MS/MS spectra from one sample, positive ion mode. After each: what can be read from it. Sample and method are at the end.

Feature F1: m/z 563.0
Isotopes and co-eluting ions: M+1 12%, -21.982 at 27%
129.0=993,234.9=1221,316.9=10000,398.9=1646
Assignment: Likely inorganic or metal-containing ion. (p = 0.80). Retention 5.6 min.

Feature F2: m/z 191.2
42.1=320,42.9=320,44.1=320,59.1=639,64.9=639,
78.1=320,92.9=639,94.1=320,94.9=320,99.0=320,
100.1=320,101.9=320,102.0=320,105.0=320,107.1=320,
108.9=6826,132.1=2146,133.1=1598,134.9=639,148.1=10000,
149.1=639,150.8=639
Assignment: Ion formula probably C10H23O3+. The call may need more than this one scan. Retention 9.6 min.

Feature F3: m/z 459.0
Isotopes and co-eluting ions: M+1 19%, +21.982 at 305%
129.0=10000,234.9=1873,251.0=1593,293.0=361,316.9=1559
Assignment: Likely inorganic or metal-containing ion. (p = 0.80). Retention 5.6 min.

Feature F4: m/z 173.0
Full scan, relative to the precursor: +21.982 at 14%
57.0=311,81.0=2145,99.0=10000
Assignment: Likely inorganic or metal-containing ion. (p = 0.80). Retention 6.8 min.

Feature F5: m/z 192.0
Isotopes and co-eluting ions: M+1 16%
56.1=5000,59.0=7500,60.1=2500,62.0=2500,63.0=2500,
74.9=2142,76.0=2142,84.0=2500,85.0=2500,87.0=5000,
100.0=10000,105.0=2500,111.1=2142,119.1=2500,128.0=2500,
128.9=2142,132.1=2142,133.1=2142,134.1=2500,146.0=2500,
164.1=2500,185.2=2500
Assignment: Ion formula probably C6H10NO4S+. The call may need more than this one scan. Retention 6.2 min.

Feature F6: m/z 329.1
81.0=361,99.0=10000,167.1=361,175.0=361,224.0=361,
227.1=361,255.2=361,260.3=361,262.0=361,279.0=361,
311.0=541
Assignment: Likely inorganic or metal-containing ion. (p = 0.80). Retention 9.7 min.

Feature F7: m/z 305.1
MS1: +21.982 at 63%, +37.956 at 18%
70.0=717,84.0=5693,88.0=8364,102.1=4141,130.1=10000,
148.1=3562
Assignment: Ion C10H17N4O7+, likely [M+H]+ of C10H16N4O7; structure open. (p = 0.78). Retention 6.9 min.

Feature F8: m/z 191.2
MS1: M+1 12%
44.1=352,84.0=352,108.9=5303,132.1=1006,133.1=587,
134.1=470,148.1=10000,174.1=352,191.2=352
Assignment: Ion formula probably C10H23O3+. The call may need more than this one scan. Retention 9.6 min.

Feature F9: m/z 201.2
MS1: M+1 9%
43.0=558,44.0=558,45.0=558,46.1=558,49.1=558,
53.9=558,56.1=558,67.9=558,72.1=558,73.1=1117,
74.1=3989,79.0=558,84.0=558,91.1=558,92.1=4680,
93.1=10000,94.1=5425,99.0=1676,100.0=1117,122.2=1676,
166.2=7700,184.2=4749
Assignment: Ion formula probably C10H25N4+. This ion alone may not settle the call. Retention 6.5 min.

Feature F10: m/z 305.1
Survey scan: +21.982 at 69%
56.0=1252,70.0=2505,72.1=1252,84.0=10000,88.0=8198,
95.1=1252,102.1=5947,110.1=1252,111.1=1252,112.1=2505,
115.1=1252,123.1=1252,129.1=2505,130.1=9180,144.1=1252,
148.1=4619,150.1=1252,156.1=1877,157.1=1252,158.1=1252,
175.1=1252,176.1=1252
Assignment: Ion C10H17N4O7+, likely [M+H]+ of C10H16N4O7; structure open. A better scan would help confirm this. (p = 0.72). Retention 7.0 min.

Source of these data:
Sample origin: Homo sapiens
Acquired on: ABI Sciex 6600 TripleTOF
Genotype: wild type
Material: breast cancer cells
Strain: MCF-7
Sample metadata: chromatography: Reversed phase; ACQUITY UPLC BEH Amide (100 x 2.1mm,1.7um)
Project: Untargeted metabolomic profile in control and YEATS4 knockdown MCF-7 cells
Accession: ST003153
